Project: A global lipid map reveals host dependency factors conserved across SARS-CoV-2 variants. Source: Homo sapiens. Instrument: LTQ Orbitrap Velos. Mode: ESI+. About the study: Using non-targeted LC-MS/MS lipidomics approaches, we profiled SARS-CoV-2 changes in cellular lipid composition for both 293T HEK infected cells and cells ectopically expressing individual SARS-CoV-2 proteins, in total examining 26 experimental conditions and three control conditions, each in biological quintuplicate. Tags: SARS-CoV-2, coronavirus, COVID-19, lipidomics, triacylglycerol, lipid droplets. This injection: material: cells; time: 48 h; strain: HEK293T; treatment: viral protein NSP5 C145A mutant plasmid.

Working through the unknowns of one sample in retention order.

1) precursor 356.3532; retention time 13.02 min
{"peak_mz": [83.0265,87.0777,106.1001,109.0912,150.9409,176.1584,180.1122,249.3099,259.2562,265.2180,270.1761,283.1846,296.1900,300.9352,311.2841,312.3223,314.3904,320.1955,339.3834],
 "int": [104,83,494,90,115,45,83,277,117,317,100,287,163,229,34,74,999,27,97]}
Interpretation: Best ion formula, uncertain: C22H46NO2+. Much of the strong signal is not assigned to this ion.

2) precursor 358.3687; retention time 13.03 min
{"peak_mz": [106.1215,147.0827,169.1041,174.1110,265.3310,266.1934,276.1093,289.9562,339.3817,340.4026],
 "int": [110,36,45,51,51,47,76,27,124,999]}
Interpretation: Best ion formula, uncertain: C22H48NO2+.

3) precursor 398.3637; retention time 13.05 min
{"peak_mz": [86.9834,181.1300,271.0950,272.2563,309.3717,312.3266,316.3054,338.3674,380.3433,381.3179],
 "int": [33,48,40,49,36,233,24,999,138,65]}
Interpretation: Best ion formula, uncertain: C24H48NO3+. This scan alone may not settle the call. Much of the strong signal is not assigned to this ion.

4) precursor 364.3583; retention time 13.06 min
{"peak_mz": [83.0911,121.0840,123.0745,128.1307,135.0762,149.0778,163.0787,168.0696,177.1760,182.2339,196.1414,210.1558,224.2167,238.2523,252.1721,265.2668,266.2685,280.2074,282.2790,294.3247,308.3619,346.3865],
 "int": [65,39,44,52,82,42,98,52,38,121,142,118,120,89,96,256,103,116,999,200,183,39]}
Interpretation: Likely formula C24H45NO ([M+H]+, ion C24H46NO+). Much of the strong signal is not assigned to this ion.

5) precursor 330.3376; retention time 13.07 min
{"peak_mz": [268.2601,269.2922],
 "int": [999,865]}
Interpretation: Best ion formula, uncertain: C20H44NO2+. Much of the strong signal is not assigned to this ion.

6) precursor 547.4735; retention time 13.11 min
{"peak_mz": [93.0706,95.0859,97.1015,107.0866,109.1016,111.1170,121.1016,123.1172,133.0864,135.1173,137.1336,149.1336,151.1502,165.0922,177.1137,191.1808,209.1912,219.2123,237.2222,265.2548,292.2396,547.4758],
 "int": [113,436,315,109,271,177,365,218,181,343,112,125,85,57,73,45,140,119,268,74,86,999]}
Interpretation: Best ion formula, uncertain: C35H63O4+.
Annotated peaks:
  547.4758: C35H63O4+ (precursor)
  292.2396: C19H32O2+•
  237.2222: C16H29O+
  209.1912: C14H25O+
  191.1808: C14H23+
  165.0922: C10H13O2+
  149.1336: C11H17+
  137.1336: C10H17+
  135.1173: C10H15+
  123.1172: C9H15+
  121.1016: C9H13+
  111.1170: C8H15+
  109.1016: C8H13+
  107.0866: C8H11+
  97.1015: C7H13+
  95.0859: C7H11+
  93.0706: C7H9+

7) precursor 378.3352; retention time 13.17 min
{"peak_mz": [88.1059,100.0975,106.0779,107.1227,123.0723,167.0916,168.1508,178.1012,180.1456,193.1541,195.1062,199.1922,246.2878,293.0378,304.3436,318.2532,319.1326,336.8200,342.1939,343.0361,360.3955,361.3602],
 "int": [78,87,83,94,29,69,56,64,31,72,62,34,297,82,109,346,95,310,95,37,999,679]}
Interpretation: The ion is C22H45NNaO2+. This ion alone may not settle the call. Much of the strong signal is not assigned to this ion.

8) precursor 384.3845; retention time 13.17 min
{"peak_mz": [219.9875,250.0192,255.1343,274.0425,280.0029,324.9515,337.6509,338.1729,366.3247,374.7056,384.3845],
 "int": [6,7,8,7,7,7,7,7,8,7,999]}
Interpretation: Best ion formula, uncertain: C24H50NO2+.
